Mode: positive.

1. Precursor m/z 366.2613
strong (>30%): 88.1123 [C5H14N+] 330.3183
medium (5-30%): 91.0545 [C7H7+] 238.2517 [C16H32N+]
weak (<5%): 223.1106 279.0903 349.2889
Result: Best ion formula, uncertain: C21H36NO4+. It comes off at 53 s.

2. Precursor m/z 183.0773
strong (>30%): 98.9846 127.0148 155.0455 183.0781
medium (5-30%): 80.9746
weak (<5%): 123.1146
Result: Precursor loses C2H4 to 155.0455, C4H8 to 127.0148. It comes off at 30 s.

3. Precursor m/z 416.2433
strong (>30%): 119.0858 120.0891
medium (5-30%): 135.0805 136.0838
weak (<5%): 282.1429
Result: Small ions: 135.0805 C9H11O+, 119.0858 C9H11+. It comes off at 41 s.

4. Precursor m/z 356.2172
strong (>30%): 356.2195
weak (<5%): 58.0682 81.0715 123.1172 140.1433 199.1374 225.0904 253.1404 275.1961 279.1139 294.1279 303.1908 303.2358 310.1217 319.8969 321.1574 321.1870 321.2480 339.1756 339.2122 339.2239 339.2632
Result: Small ions: 140.1433 C9H18N+, 123.1172 C9H15+. It comes off at 34 s.

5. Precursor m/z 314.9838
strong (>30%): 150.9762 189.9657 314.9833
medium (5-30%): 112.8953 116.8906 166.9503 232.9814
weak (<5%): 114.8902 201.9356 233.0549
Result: Likely inorganic or metal-containing ion. It comes off at 23 s.

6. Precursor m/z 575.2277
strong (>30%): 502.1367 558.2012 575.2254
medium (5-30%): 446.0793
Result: Precursor loses NH3 to 558.2012. Ranked ion formulas (unconfirmed): C34H31N4O5+, score 0.24. It comes off at 44 s.

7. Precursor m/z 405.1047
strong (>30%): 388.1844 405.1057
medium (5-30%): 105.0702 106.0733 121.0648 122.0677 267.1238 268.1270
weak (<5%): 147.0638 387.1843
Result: Small ions: 121.0648 C8H9O+, 105.0702 C8H9+. It comes off at 29 s.

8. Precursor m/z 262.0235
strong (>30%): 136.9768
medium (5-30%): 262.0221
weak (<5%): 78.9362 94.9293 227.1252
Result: Likely inorganic or metal-containing ion. It comes off at 30 s.

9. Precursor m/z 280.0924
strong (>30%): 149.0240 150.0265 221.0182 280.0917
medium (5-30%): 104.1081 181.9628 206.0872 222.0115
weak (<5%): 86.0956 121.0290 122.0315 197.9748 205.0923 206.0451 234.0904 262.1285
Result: Composition C8H20NNaO6P+; not identified further. This ion alone may not settle the call. It comes off at 25 s.

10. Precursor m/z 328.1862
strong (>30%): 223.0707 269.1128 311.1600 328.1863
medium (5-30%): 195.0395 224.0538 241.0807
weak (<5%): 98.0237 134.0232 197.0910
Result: Precursor loses NH3 to 311.1600, C3H9N to 269.1128. It comes off at 28 s.

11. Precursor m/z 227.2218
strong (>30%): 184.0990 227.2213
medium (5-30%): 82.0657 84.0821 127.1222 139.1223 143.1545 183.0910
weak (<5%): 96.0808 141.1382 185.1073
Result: Best ion formula, uncertain: C12H27N4+. The call may need more than this one scan. It comes off at 46 s.

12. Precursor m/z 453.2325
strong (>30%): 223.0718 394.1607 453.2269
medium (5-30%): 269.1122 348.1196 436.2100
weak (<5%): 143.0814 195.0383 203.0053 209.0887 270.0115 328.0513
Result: Precursor loses C3H9N to 394.1607. Ranked ion formulas (unconfirmed): C21H33N4O7+, score 0.29. It comes off at 29 s.

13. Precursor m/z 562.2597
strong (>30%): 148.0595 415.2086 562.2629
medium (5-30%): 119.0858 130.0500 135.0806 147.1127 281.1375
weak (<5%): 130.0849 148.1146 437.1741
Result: Small ions: 147.1127 C6H15N2O2+, 135.0806 C9H11O+, 130.0500 C5H8NO3+, 119.0858 C9H11+. Ranked ion formulas (unconfirmed): C24H40N3O12+, score 0.11. It comes off at 42 s.

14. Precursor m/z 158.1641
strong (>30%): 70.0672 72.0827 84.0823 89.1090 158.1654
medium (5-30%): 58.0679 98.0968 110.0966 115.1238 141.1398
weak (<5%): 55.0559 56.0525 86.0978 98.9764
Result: Small ions: 115.1238 C6H15N2+, 98.0968 C6H12N+. It comes off at 35 s.

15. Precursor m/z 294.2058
strong (>30%): 161.0950 [C11H13O+] 221.1161 [C13H17O3+ (C4H11N lost)] 294.2069 [C17H28NO3+ precursor]
medium (5-30%): 165.0547 [C9H9O3+] 175.1124 [C12H15O+] 179.1025 203.1049 277.1814
weak (<5%): 133.0993 137.0590
Result: Composition C17H28NO3+; not identified further. This scan alone may not settle the call. It comes off at 53 s.

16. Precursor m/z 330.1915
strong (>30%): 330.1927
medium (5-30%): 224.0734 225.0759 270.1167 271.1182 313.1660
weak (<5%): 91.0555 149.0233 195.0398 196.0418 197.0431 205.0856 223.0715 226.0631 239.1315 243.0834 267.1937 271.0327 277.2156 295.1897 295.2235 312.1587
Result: Precursor loses NH3 to 313.1660, C3H9N to 271.1182. It comes off at 31 s.

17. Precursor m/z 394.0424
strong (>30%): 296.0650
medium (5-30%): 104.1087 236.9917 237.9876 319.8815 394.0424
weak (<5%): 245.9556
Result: Precursor loses H3PO4 to 296.0650. Ranked ion formulas (unconfirmed): C11H19NNaO9P2+, score 0.24. It comes off at 27 s.

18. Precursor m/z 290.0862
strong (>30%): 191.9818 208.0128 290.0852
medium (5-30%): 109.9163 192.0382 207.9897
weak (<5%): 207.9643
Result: Composition C10H13N5NaO4+; not identified further. This ion alone may not settle the call. It comes off at 23 s.

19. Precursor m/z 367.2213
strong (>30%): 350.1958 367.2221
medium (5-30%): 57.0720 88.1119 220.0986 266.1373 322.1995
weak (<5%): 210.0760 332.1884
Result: Precursor loses NH3 to 350.1958. Ranked ion formulas (unconfirmed): C19H31N2O5+, score 0.80. Under C19H31N2O5+: peaks explained: 350.1958 C19H28NO5+, 322.1995 C18H28NO4+, 266.1373 C14H20NO4+, 88.1119 C5H14N+. It comes off at 36 s.

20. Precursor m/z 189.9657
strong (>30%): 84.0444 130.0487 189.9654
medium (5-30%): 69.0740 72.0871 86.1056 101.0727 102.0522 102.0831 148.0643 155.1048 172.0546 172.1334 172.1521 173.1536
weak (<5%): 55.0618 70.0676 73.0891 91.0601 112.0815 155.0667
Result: No confident match or formula. It comes off at 28 s.

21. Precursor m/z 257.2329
strong (>30%): 100.0763 [C5H10NO+] 169.1333 [C9H17N2O+ (C4H12N2 lost)] 257.2334 [C13H29N4O+ precursor]
medium (5-30%): 84.0817 98.0970 [C6H12N+] 141.1380 [C8H17N2+] 171.1478
weak (<5%): 72.0458 127.1229 173.1293 214.1920 [C11H24N3O+ (C2H5N lost)]
Result: C13H29N4O+; most likely C13H28N4O as [M+H]+. No structure assigned. It comes off at 33 s.

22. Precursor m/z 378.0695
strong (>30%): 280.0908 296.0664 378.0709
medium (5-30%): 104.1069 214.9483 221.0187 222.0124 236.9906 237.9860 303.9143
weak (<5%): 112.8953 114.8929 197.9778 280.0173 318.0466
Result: Small ions: 104.1069 C5H14NO+. Ranked ion formulas (unconfirmed): C12H17N3O9P+, score 0.41. It comes off at 24 s.

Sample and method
Species: Homo sapiens
Material: cultured hepatoma cells
Treatment: oleic acid 200 uM
Strain: HuH-7 Lok
Method: positive mode QTOF lipidomics
Medium: delipidated serum DMEM
Genotype: PPP1R3B knockdown (shRNA 2640)
Time: 24 h
Title: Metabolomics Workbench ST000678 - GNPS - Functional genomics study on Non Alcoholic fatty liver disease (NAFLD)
